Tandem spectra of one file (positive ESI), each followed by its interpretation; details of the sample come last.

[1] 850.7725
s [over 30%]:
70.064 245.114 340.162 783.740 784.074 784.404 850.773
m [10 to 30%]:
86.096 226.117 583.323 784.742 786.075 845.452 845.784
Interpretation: By mass alone: 86.096 C5H12N+. Commonly read as 86.096 (leucine or isoleucine immonium), though other structures fit. Elutes at 10.9 min.

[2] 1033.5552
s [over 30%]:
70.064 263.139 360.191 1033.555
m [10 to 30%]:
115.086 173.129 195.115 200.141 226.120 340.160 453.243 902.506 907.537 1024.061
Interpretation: By mass alone: 173.129 C8H17N2O2+, 115.086 C5H11N2O+. Elutes at 10.8 min.

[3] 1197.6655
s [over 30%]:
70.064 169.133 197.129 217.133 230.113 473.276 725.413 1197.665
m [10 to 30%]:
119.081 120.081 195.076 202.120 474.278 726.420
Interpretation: By mass alone: 120.081 C8H10N+, 119.081 C4H11N2O2+. Commonly read as 120.081 (phenylalanine immonium), though other structures fit. Elutes at 10.6 min.

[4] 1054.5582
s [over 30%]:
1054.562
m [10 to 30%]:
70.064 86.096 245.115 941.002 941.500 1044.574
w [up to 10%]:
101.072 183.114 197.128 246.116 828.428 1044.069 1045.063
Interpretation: By mass alone: 101.072 C4H9N2O+, 86.096 C5H12N+. Commonly read as 86.096 (leucine or isoleucine immonium), though other structures fit. Elutes at 10.9 min.

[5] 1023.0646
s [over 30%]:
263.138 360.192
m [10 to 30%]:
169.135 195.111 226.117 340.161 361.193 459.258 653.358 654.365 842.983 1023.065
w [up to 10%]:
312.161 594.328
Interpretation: No confident match or formula. Elutes at 10.7 min.

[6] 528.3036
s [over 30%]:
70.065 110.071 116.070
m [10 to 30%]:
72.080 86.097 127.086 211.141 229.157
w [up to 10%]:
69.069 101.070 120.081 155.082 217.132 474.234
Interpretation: By mass alone: 155.082 C7H11N2O2+, 120.081 C8H10N+, 116.070 C5H10NO2+, 110.071 C5H8N3+, 86.097 C5H12N+, 70.065 C4H8N+. Commonly read as 110.071 (histidine immonium), 86.097 (leucine or isoleucine immonium), 70.065 (proline immonium), though other structures fit. Elutes at 10.4 min.

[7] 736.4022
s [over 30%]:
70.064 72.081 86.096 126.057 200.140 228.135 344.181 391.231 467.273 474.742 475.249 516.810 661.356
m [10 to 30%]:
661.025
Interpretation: By mass alone: 72.081 C4H10N+. Elutes at 11.1 min.

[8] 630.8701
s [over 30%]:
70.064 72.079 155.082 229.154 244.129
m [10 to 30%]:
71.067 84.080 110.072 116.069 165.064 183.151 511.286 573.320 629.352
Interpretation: By mass alone: 155.082 C7H11N2O2+, 110.072 C5H8N3+. Commonly read as 110.072 (histidine immonium), though other structures fit. Elutes at 10.5 min.

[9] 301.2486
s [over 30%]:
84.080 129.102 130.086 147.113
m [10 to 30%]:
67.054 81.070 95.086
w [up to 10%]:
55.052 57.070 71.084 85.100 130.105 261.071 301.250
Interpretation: [M+H]+ of C16H32N2O3; best candidate, uncertain: Lys-C10:0, CCCCCCCCCC(=O)NC(CCCCN)C(=O)O. Likely class: Carboxylic acids and derivatives. Elutes at 11.0 min.
Assigned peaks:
  57.070: C4H9+
  67.054: C5H7+
  81.070: C6H9+
  84.080: C5H10N+
  95.086: C7H11+
  129.102: C6H13N2O+
  130.086: C6H12NO2+
  147.113: C6H15N2O2+
  301.250: C16H33N2O3+ precursor
Structure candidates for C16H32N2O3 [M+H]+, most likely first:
  0.63 Lys-C10:0, CCCCCCCCCC(=O)NC(CCCCN)C(=O)O
  0.37 none of these

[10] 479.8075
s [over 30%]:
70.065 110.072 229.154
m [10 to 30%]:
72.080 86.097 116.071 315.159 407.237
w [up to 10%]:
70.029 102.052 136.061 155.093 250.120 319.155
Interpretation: By mass alone: 116.071 C5H10NO2+, 86.097 C5H12N+, 70.065 C4H8N+, 70.029 C3H4NO+. Commonly read as 86.097 (leucine or isoleucine immonium), 70.065 (proline immonium), though other structures fit. Elutes at 10.3 min.

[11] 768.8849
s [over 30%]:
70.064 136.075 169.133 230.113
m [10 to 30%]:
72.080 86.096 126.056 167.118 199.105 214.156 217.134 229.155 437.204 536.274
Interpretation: By mass alone: 167.118 C9H15N2O+, 136.075 C8H10NO+, 72.080 C4H10N+. Commonly read as 136.075 (tyrosine immonium), though other structures fit. Elutes at 10.5 min.

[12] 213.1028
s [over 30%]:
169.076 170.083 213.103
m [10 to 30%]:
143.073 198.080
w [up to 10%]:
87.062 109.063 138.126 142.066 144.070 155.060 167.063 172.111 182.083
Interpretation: The ion is C13H13N2O+. This scan alone may not settle the call. Elutes at 10.5 min.

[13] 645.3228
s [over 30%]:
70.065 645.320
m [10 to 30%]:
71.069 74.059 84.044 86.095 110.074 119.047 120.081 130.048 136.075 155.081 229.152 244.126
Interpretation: By mass alone: 120.081 C8H10N+, 70.065 C4H8N+. Commonly read as 70.065 (proline immonium), though other structures fit. Elutes at 10.4 min.

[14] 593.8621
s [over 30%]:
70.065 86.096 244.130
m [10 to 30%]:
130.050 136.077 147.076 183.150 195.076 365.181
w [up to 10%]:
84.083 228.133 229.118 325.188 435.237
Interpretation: By mass alone: 147.076 C5H11N2O3+, 130.050 C5H8NO3+, 86.096 C5H12N+, 70.065 C4H8N+. Commonly read as 86.096 (leucine or isoleucine immonium), 70.065 (proline immonium), though other structures fit. Elutes at 9.9 min.

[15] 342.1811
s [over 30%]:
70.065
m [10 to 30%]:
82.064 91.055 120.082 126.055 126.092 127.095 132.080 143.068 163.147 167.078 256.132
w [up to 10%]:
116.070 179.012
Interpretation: C19H24N3O3+; most likely C19H23N3O3 as [M+H]+. No structure assigned. Elutes at 10.1 min.
Assigned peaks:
  70.065: C4H8N+
  91.055: C7H7+
  126.055: C6H8NO2+
  126.092: C7H12NO+
  163.147: C12H19+

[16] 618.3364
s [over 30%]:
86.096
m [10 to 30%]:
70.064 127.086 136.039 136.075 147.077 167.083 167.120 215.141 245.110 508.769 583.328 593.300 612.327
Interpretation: By mass alone: 127.086 C6H11N2O+. Elutes at 10.5 min.

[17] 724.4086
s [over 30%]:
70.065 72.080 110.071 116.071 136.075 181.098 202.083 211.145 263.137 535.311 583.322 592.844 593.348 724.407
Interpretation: By mass alone: 116.071 C5H10NO2+, 110.071 C5H8N3+, 70.065 C4H8N+. Commonly read as 110.071 (histidine immonium), 70.065 (proline immonium), though other structures fit. Elutes at 10.8 min.

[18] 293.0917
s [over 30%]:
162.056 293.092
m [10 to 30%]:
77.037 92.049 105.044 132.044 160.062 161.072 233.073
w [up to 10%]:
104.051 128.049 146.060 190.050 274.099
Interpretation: C17H13N2O3+; most likely C17H12N2O3 as [M+H]+. No structure assigned. Elutes at 10.4 min.

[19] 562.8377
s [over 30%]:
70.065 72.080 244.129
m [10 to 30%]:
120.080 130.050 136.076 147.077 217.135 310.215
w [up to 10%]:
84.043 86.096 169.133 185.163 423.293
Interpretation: By mass alone: 147.077 C5H11N2O3+, 136.076 C8H10NO+, 130.050 C5H8NO3+, 70.065 C4H8N+. Commonly read as 136.076 (tyrosine immonium), 70.065 (proline immonium), though other structures fit. Elutes at 10.3 min.

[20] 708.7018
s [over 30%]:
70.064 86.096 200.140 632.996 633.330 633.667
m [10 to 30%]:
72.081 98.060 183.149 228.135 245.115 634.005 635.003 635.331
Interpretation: By mass alone: 98.060 C5H8NO+, 86.096 C5H12N+. Commonly read as 86.096 (leucine or isoleucine immonium), though other structures fit. Elutes at 10.9 min.

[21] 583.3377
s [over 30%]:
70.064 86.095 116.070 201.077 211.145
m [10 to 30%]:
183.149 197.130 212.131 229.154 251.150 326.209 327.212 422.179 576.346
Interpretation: By mass alone: 116.070 C5H10NO2+. Elutes at 10.5 min.

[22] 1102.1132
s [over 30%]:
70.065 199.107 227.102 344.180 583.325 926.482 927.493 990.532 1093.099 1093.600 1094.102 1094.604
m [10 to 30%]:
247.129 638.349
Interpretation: By mass alone: 70.065 C4H8N+. Commonly read as 70.065 (proline immonium), though other structures fit. Elutes at 11.2 min.

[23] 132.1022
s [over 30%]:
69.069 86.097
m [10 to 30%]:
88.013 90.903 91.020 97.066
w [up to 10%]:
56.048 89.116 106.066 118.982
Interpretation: Tentatively Leucine, CC(C)CC(N)C(=O)O or a related isomer (C6H13NO2, [M+H]+). Likely class: Carboxylic acids and derivatives. This scan alone may not settle the call. Elutes at 11.0 min.
Assigned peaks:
  69.069: C5H9+ (CH5NO2 lost)
  86.097: C5H12N+ (CH2O2 lost)
Structure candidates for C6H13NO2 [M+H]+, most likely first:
  0.62 Leucine, CC(C)CC(N)C(=O)O
  0.03 Isoleucine, CCC(C)C(N)C(=O)O
  0.35 none of these

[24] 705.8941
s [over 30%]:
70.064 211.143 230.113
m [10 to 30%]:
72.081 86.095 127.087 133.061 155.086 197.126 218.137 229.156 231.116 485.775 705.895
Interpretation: By mass alone: 155.086 C12H11+, 127.087 C6H11N2O+, 72.081 C4H10N+. Elutes at 10.4 min.

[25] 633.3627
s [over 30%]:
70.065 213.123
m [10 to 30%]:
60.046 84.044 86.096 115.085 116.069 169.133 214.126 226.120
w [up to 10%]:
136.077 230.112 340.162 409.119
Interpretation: Tentative composition C31H49N6O8+. The call may need more than this one scan. Elutes at 10.0 min.
Assigned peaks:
  70.065: C4H8N+
  84.044: C4H6NO+
  86.096: C5H12N+
  169.133: C9H17N2O+
  213.123: C10H17N2O3+
  226.120: C12H18O4+•
  340.162: C14H22N5O5+

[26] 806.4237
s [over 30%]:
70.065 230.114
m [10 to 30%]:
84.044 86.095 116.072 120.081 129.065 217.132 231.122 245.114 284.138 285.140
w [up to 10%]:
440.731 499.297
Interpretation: Tentative composition C45H56N7O7+. Elutes at 11.0 min.
Assigned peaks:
  70.065: C4H8N+
  84.044: C4H6NO+
  120.081: C8H10N+
  129.065: C5H9N2O2+
  217.132: C11H15N5+•
  231.122: C11H19O5+
  499.297: C32H39N2O3+

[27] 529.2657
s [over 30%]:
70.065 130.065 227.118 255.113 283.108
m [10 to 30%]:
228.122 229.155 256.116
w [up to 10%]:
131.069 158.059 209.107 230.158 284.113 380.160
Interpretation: Ranked ion formulas (unconfirmed): C27H37N4O7+ 0.16. By mass alone: 130.065 C9H8N+, 70.065 C4H8N+. Commonly read as 130.065 (indole methylene), 70.065 (proline immonium), though other structures fit. Elutes at 11.1 min.

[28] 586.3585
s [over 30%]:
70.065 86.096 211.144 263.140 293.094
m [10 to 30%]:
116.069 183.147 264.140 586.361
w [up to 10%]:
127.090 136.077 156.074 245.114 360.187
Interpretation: C31H48N5O6+; most likely C31H47N5O6 as [M+H]+. No structure assigned. This scan alone may not settle the call. Elutes at 10.4 min.
Assigned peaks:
  70.065: C4H8N+
  86.096: C5H12N+
  136.077: C8H10NO+
  211.144: C11H19N2O2+
  245.114: C10H17N2O5+
  263.140: C14H19N2O3+
  293.094: C20H11N3+•
  360.187: C14H26N5O6+
  586.361: C31H48N5O6+ precursor
Structure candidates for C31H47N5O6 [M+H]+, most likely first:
  0.25 CC(C)CC(N)C(=O)N1CCCC1C(=O)NC(CC(C)C)C(=O)N1CCCC1C(=O)NC(Cc1ccccc1)C(=O)O
  0.05 CCC(C)C(NC(=O)C1CCCN1C(=O)C(N)CC(C)C)C(=O)N1CCCC1C(=O)NC(Cc1ccccc1)C(=O)O (in silico)
  0.03 CCC(C)C(N)C(=O)N1CCCC1C(=O)NC(CC(C)C)C(=O)N1CCCC1C(=O)NC(Cc1ccccc1)C(=O)O (in silico)
  0.67 none of these

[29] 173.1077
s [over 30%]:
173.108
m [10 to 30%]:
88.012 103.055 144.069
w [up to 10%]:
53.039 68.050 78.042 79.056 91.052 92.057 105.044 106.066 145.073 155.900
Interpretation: Tentative composition C11H13N2+. Elutes at 10.3 min.

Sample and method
Source: Pseudomonas aeruginosa
Acquired on: timsTOF Pro
Study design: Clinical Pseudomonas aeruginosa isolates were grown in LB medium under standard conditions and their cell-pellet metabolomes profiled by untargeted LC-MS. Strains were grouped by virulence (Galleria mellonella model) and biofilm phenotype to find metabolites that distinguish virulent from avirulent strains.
Time: grown to OD600 about 2
Extract: methanol
Strain: isolate ESP083
Medium: LB medium
Material: bacterial cell pellet
Method: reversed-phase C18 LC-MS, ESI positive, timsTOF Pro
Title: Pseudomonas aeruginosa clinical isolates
Tags: Pseudomonas aeruginosa
Repository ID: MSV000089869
